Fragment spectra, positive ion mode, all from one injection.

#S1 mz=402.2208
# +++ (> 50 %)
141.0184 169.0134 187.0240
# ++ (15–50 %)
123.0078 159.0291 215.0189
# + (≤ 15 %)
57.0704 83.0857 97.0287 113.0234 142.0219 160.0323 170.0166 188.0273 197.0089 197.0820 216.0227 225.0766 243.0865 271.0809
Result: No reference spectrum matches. No formula scored well. By mass alone: 159.0291 C6H7O5+, 57.0704 C4H9+. It comes off at 7.5 min.

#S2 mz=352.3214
# +++ (> 50 %)
67.0547 [C5H7+] 81.0701 [C6H9+] 95.0857 [C7H11+] 109.1014 [C8H13+] 335.2947 [C22H39O2+ (NH3 lost)]
# ++ (15–50 %)
57.0704 [C4H9+] 69.0703 [C5H9+] 71.0859 [C5H11+] 83.0858 [C6H11+] 97.1014 [C7H13+] 121.1013 [C9H13+] 123.1169 [C9H15+] 137.1327 [C10H17+] 317.2844 [C22H37O+ (H2O + NH3 lost)] 352.3219 [C22H42NO2+ (precursor)]
# + (≤ 15 %)
55.0548 [C4H7+] 93.0701 [C7H9+] 107.0857 [C8H11+] 135.1170 [C10H15+] 141.1275 [C9H17O+] 161.1327 [C12H17+] 336.2986
Result: A weak lead: FA 22:3, C22H38O2, [M+NH4]+. It comes off at 7.5 min.

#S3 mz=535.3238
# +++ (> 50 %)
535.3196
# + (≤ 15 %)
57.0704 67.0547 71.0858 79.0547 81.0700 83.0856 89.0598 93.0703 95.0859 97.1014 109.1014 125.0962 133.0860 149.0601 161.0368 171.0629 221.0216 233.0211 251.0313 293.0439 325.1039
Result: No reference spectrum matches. Tentative formulas, best first: C28H48NaO8+ 0.31. By mass alone: 133.0860 C6H13O3+, 125.0962 C8H13O+, 109.1014 C8H13+, 97.1014 C7H13+, 95.0859 C7H11+, 93.0703 C7H9+, 89.0598 C4H9O2+, 83.0856 C6H11+, 81.0700 C6H9+, 79.0547 C6H7+, 71.0858 C5H11+, 67.0547 C5H7+, 57.0704 C4H9+. Commonly read as 133.0860 (polyethylene glycol unit), 89.0598 (polyethylene glycol unit), though other structures fit. It comes off at 7.5 min.

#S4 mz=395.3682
# +++ (> 50 %)
81.0701 [C6H9+] 145.1013 [C11H13+] 159.1170 [C12H15+] 395.3677 [C29H47+ (precursor)]
# ++ (15–50 %)
57.0704 [C4H9+] 67.0546 [C5H7+] 69.0702 [C5H9+] 71.0859 [C5H11+] 83.0857 [C6H11+] 85.1013 [C6H13+] 93.0700 [C7H9+] 95.0856 [C7H11+] 97.1013 [C7H13+] 105.0700 [C8H9+] 107.0856 [C8H11+] 109.1013 [C8H13+] 131.0856 [C10H11+] 133.1013 [C10H13+] 147.1169 [C11H15+] 161.1326 [C12H17+] 173.1327 [C13H17+]
# + (≤ 15 %)
123.1169 [C9H15+]
Result: Likely formula C29H50O2 ([M+H-2H2O]+, ion C29H47+). Class: Steroids and steroid derivatives. It comes off at 7.5 min.

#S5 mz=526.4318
# +++ (> 50 %)
89.0599 133.0861
# ++ (15–50 %)
57.0704 [C4H9+] 71.0859 [C5H11+] 85.1014 [C6H13+] 177.1125
# + (≤ 15 %)
69.0703 73.0651 [C4H9O+] 83.0859 87.0442 [C4H7O2+] 90.0633 97.1014 99.1168 107.0706 117.0910 183.2114 221.1390 239.1492 283.1751 327.2024 [C14H31O8+] 447.3499 509.4033
Result: Tentatively CCCCCCCCCCCCCOCCOCCOCCOCCOCCOCCOCCO or a related isomer (C27H56O8, [M+NH4]+). It comes off at 7.5 min.
Candidates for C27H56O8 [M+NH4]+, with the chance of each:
  CCCCCCCCCCCCCOCCOCCOCCOCCOCCOCCOCCO 69%
  CC(C)CCCCCCCCCCOCCOCCOCCOCCOCCOCCOCCO 4%
  something else 27%

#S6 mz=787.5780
# +++ (> 50 %)
89.0599 [C4H9O2+] 133.0862 [C6H13O3+]
# ++ (15–50 %)
57.0704 [C4H9+] 71.0858 [C5H11+] 85.1013 [C6H13+] 87.0440 [C4H7O2+]
# + (≤ 15 %)
69.0704 73.0651 [C4H9O+] 83.0859 [C6H11+] 93.0702 [C7H9+] 99.1169 117.0913 [C6H13O2+] 131.0705 [C6H11O3+] 177.1125 [C8H17O4+] 447.3506 457.6510
Result: Tentatively CCCCCCCCCCCCCCOCCOCCOCCOCCOCCOCCOCCOCCOCCOCCOCCOCCOCCO or a related isomer (C40H82O14, [M+H]+). It comes off at 7.5 min.
Candidates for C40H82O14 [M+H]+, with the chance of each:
  CCCCCCCCCCCCCCOCCOCCOCCOCCOCCOCCOCCOCCOCCOCCOCCOCCOCCO 41%
  something else 59%

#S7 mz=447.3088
# +++ (> 50 %)
57.0705 [C4H9+] 69.0703 [C5H9+] 81.0703 [C6H9+] 89.0600 95.0855 [C7H11+] 109.1015 [C8H13+] 165.0912 [C10H13O2+] 429.3735
# ++ (15–50 %)
71.0860 [C5H11+] 83.0857 [C6H11+] 93.0703 [C7H9+] 97.1014 [C7H13+] 107.0855 [C8H11+] 121.1014 [C9H13+] 133.0866 147.1170 [C11H15+] 149.0958 [C10H13O+] 149.1326 [C11H17+] 161.1343 166.0948 321.1310 411.3646
Result: Tentative composition C27H43O5+. This scan alone may not settle the call. It comes off at 7.6 min.

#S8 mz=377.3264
# +++ (> 50 %)
89.0599
# ++ (15–50 %)
57.0704 [C4H9+] 71.0859 [C5H11+] 85.1014 [C6H13+] 133.0861 195.1230 [C8H19O5+]
# + (≤ 15 %)
90.0632 107.0704 [C4H11O3+] 151.0968 [C6H15O4+] 177.1123
Result: Tentatively 2-[2-[2-(2-tridecoxyethoxy)ethoxy]ethoxy]ethanol, CCCCCCCCCCCCCOCCOCCOCCOCCO or a related isomer (C21H44O5, [M+H]+). It comes off at 7.5 min.
Candidates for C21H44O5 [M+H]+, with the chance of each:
  2-[2-[2-(2-tridecoxyethoxy)ethoxy]ethoxy]ethanol, CCCCCCCCCCCCCOCCOCCOCCOCCO 58%
  something else 42%

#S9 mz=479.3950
# +++ (> 50 %)
89.0599 133.0861
# ++ (15–50 %)
57.0704 [C4H9+] 71.0859 [C5H11+] 85.1014 [C6H13+]
# + (≤ 15 %)
55.0548 69.0703 [C5H9+] 73.0651 83.0855 [C6H11+] 87.0444 [C4H7O2+] 90.0631 97.1013 99.1170 107.0706 127.1483 136.9999 177.1125 195.1231 219.0063 239.1492 283.1761 [C12H27O7+] 447.3506
Result: Tentatively 3,6,9,12,15,18-Hexaoxadotriacontan-1-ol, CCCCCCCCCCCCCCOCCOCCOCCOCCOCCOCCO or a related isomer (C26H54O7, [M+H]+). It comes off at 7.6 min.
Candidates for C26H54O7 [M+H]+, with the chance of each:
  3,6,9,12,15,18-Hexaoxadotriacontan-1-ol, CCCCCCCCCCCCCCOCCOCCOCCOCCOCCOCCO 67%
  something else 33%

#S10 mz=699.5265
# +++ (> 50 %)
89.0599 [C4H9O2+]
# ++ (15–50 %)
57.0704 [C4H9+] 71.0859 [C5H11+] 85.1014 [C6H13+] 133.0862 [C6H13O3+]
# + (≤ 15 %)
69.0703 [C5H9+] 73.0652 [C4H9O+] 83.0859 [C6H11+] 87.0443 [C4H7O2+] 117.0912 [C6H13O2+] 131.0705 177.1125 [C8H17O4+] 447.3481
Result: Tentatively CCCCCCCCCCCCCCOCCOCCOCCOCCOCCOCCOCCOCCOCCOCCOCCO or a related isomer (C36H74O12, [M+H]+). It comes off at 7.5 min.
Candidates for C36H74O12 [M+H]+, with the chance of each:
  CCCCCCCCCCCCCCOCCOCCOCCOCCOCCOCCOCCOCCOCCOCCOCCO 54%
  CCCCCCCCCCCCOCCCCOCCOCCOCCOCCOCCOCCOCCOCCOCCOCCO 4%
  something else 42%

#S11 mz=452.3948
# +++ (> 50 %)
89.0599 133.0861
# ++ (15–50 %)
57.0705 [C4H9+] 71.0859 [C5H11+] 85.1014 [C6H13+] 103.0392 [C4H7O3+] 103.0755 [C5H11O2+] 239.1492 [C10H23O6+]
# + (≤ 15 %)
59.0496 [C3H7O+] 69.0703 [C5H9+] 83.0858 [C6H11+] 87.0443 [C4H7O2+] 95.0858 [C7H11+] 97.1015 [C7H13+] 99.1168 [C7H15+] 109.1013 [C8H13+] 131.0707 [C6H11O3+] 151.0966 [C6H15O4+] 177.1125 195.1230 [C8H19O5+] 435.3727 447.3463
Result: Tentatively CCCCCCCCCCCCCCOCCOCCOCCOCCOCCO or a related isomer (C24H50O6, [M+NH4]+). It comes off at 7.5 min.
Candidates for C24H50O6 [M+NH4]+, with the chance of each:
  CCCCCCCCCCCCCCOCCOCCOCCOCCOCCO 53%
  something else 47%

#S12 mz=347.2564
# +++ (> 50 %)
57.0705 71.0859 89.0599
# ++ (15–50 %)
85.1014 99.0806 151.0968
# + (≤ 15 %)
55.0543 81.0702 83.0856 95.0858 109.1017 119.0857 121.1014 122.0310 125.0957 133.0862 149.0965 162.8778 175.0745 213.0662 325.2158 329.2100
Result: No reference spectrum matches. Tentative formulas, best first: C20H36NaO3+ 0.08. By mass alone: 133.0862 C6H13O3+, 121.1014 C9H13+, 119.0857 C9H11+, 109.1017 C8H13+, 99.0806 C6H11O+, 95.0858 C7H11+, 89.0599 C4H9O2+, 85.1014 C6H13+, 83.0856 C6H11+, 81.0702 C6H9+, 71.0859 C5H11+, 57.0705 C4H9+. Commonly read as 89.0599 (polyethylene glycol unit), though other structures fit. It comes off at 7.5 min.

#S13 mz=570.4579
# +++ (> 50 %)
89.0599 [C4H9O2+]
# ++ (15–50 %)
57.0704 [C4H9+] 71.0859 [C5H11+] 133.0861 [C6H13O3+]
# + (≤ 15 %)
69.0703 73.0651 [C4H9O+] 83.0858 85.1014 [C6H13+] 87.0442 [C4H7O2+] 97.1013 99.1171 117.0912 [C6H13O2+] 177.1124 [C8H17O4+] 221.1393 271.2635 371.2285 553.4301
Result: Tentatively CCCCCCCCCCCCCOCCOCCOCCOCCOCCOCCOCCOCCO or a related isomer (C29H60O9, [M+NH4]+). It comes off at 7.5 min.
Candidates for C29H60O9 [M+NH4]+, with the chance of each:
  CCCCCCCCCCCCCOCCOCCOCCOCCOCCOCCOCCOCCO 41%
  CC(C)CCCCCCCCCCOCCOCCOCCOCCOCCOCCOCCOCCO 10%
  something else 49%

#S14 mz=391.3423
# +++ (> 50 %)
57.0704 [C4H9+] 71.0859 [C5H11+] 89.0599
# ++ (15–50 %)
85.1014 [C6H13+] 133.0862 195.1230 [C8H19O5+]
# + (≤ 15 %)
69.0704 [C5H9+] 81.0702 83.0856 [C6H11+] 87.0442 95.0857 [C7H11+] 97.1013 99.1172 103.0392 107.0705 [C4H11O3+] 111.1169 149.0236 151.0966 [C6H15O4+] 177.1124 391.3391 [C22H47O5+ (precursor)]
Result: Tentatively 2-[2-[2-(2-tetradecoxyethoxy)ethoxy]ethoxy]ethanol, CCCCCCCCCCCCCCOCCOCCOCCOCCO or a related isomer (C22H46O5, [M+H]+). It comes off at 7.5 min.
Candidates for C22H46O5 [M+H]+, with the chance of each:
  2-[2-[2-(2-tetradecoxyethoxy)ethoxy]ethoxy]ethanol, CCCCCCCCCCCCCCOCCOCCOCCOCCO 65%
  something else 35%

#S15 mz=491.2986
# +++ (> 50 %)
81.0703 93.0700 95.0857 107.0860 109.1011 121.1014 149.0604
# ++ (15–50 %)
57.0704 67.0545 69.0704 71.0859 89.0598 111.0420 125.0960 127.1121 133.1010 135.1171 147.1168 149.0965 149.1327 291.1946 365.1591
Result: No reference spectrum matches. No formula scored well. By mass alone: 149.1327 C11H17+, 149.0965 C10H13O+, 147.1168 C11H15+, 135.1171 C10H15+, 133.1010 C10H13+, 127.1121 C8H15O+, 121.1014 C9H13+, 109.1011 C8H13+, 107.0860 C8H11+, 95.0857 C7H11+, 93.0700 C7H9+, 89.0598 C4H9O2+, 81.0703 C6H9+, 71.0859 C5H11+, 69.0704 C5H9+, 67.0545 C5H7+, 57.0704 C4H9+. Commonly read as 89.0598 (polyethylene glycol unit), though other structures fit. It comes off at 7.6 min.

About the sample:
Organism or sample type: Homo sapiens
MS platform: Q Exactive
Preparation in this study: Swabs extracted with 100% water, 50% or 90% ethanol, or 50% or 90% methanol; C18 reversed-phase UHPLC, Q Exactive, positive mode LC-MS/MS.
Sample: method: C18 RP-UHPLC Q Exactive positive; material: feces; swab type: S2; extract: 90% methanol
Project: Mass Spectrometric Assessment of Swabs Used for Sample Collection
